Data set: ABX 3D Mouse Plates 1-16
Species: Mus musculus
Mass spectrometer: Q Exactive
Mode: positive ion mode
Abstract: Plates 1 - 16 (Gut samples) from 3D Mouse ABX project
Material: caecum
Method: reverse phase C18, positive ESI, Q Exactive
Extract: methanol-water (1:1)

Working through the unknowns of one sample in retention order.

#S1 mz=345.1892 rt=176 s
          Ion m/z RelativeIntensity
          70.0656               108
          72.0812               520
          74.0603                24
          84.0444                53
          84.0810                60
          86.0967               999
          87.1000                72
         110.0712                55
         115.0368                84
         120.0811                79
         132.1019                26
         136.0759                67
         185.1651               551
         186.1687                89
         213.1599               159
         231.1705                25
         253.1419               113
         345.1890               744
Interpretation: Fragments with one fitting formula: 136.0759 C8H10NO+, 120.0811 C8H10N+, 110.0712 C5H8N3+, 86.0967 C5H12N+, 84.0810 C5H10N+, 84.0444 C4H6NO+, 72.0812 C4H10N+, 70.0656 C4H8N+. Commonly read as 86.0967 (leucine or isoleucine immonium), though other structures fit.

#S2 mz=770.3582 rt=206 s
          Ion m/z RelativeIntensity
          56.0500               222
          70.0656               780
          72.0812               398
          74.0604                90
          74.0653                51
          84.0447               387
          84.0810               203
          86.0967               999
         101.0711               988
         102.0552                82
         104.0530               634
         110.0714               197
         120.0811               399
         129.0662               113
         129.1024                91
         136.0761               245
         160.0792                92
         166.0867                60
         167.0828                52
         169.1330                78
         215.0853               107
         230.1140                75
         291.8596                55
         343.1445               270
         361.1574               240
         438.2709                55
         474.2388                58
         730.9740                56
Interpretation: Fragments with one fitting formula: 136.0761 C8H10NO+, 129.1024 C6H13N2O+, 129.0662 C5H9N2O2+, 120.0811 C8H10N+, 110.0714 C5H8N3+, 102.0552 C4H8NO2+, 101.0711 C4H9N2O+, 86.0967 C5H12N+, 84.0810 C5H10N+, 84.0447 C4H6NO+, 74.0604 C3H8NO+, 72.0812 C4H10N+, 70.0656 C4H8N+, 56.0500 C3H6N+. Commonly read as 136.0761 (tyrosine immonium), 120.0811 (phenylalanine immonium), 110.0714 (histidine immonium), though other structures fit.

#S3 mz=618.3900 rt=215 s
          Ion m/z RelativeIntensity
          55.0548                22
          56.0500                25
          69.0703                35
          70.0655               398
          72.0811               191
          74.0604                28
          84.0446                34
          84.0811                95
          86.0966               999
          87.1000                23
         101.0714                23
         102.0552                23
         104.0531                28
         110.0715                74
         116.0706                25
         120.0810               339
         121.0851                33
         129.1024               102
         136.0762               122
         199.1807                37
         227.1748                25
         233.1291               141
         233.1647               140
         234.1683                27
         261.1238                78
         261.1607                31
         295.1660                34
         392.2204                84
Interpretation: Fragments with one fitting formula: 136.0762 C8H10NO+, 129.1024 C6H13N2O+, 120.0810 C8H10N+, 110.0715 C5H8N3+, 86.0966 C5H12N+, 84.0811 C5H10N+, 72.0811 C4H10N+, 70.0655 C4H8N+. Commonly read as 120.0810 (phenylalanine immonium), 86.0966 (leucine or isoleucine immonium), 70.0655 (proline immonium), though other structures fit. Formula candidates: C37H52N3O5+ (score 0.21, explains 98%).

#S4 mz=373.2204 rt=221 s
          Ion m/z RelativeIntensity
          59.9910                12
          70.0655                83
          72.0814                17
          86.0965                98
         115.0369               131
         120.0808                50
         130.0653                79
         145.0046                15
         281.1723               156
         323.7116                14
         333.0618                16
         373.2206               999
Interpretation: Fragments with one fitting formula: 130.0653 C9H8N+, 120.0808 C8H10N+, 86.0965 C5H12N+, 72.0814 C4H10N+, 70.0655 C4H8N+. Commonly read as 130.0653 (indole methylene), 120.0808 (phenylalanine immonium), 86.0965 (leucine or isoleucine immonium), though other structures fit.

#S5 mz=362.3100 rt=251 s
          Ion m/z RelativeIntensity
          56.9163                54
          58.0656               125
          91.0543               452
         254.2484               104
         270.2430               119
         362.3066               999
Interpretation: Fragments with one fitting formula: 91.0543 C7H7+, 58.0656 C3H8N+. Commonly read as 91.0543 (benzyl or tropylium), though other structures fit.

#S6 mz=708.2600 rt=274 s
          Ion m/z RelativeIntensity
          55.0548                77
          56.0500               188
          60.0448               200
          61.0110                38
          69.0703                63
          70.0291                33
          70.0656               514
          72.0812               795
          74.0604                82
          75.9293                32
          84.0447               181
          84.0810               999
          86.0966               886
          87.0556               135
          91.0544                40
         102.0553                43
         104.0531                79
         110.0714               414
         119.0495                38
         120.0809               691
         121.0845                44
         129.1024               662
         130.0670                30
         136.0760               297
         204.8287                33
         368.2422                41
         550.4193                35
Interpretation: Fragments with one fitting formula: 136.0760 C8H10NO+, 129.1024 C6H13N2O+, 120.0809 C8H10N+, 110.0714 C5H8N3+, 87.0556 C3H7N2O+, 86.0966 C5H12N+, 84.0810 C5H10N+, 84.0447 C4H6NO+, 74.0604 C3H8NO+, 72.0812 C4H10N+, 70.0656 C4H8N+, 69.0703 C5H9+, 60.0448 C2H6NO+, 56.0500 C3H6N+, 55.0548 C4H7+. Commonly read as 136.0760 (tyrosine immonium), 120.0809 (phenylalanine immonium), 110.0714 (histidine immonium), though other structures fit.

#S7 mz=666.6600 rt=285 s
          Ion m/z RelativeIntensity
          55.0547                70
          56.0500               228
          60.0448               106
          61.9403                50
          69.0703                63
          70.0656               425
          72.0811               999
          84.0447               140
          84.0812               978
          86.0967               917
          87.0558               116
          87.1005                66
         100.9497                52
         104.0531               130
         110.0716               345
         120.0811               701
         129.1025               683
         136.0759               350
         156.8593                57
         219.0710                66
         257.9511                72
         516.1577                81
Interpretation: Fragments with one fitting formula: 136.0759 C8H10NO+, 129.1025 C6H13N2O+, 120.0811 C8H10N+, 110.0716 C5H8N3+, 87.0558 C3H7N2O+, 86.0967 C5H12N+, 84.0812 C5H10N+, 84.0447 C4H6NO+, 72.0811 C4H10N+, 70.0656 C4H8N+, 69.0703 C5H9+, 60.0448 C2H6NO+, 56.0500 C3H6N+, 55.0547 C4H7+. Commonly read as 136.0759 (tyrosine immonium), 120.0811 (phenylalanine immonium), 110.0716 (histidine immonium), though other structures fit.

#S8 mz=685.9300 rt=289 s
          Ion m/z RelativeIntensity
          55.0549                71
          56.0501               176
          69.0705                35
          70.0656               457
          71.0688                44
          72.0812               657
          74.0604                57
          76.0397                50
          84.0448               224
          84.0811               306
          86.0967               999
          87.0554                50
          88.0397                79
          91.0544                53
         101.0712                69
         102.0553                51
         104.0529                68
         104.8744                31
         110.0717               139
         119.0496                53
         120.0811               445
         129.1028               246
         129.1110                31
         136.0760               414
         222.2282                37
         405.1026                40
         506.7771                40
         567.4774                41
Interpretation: Fragments with one fitting formula: 136.0760 C8H10NO+, 129.1028 C6H13N2O+, 120.0811 C8H10N+, 102.0553 C4H8NO2+, 101.0712 C4H9N2O+, 91.0544 C7H7+, 88.0397 C3H6NO2+, 87.0554 C3H7N2O+, 86.0967 C5H12N+, 84.0811 C5H10N+, 84.0448 C4H6NO+, 76.0397 C2H6NO2+, 74.0604 C3H8NO+, 72.0812 C4H10N+, 70.0656 C4H8N+, 56.0501 C3H6N+, 55.0549 C4H7+. Commonly read as 136.0760 (tyrosine immonium), 120.0811 (phenylalanine immonium), 86.0967 (leucine or isoleucine immonium), though other structures fit.
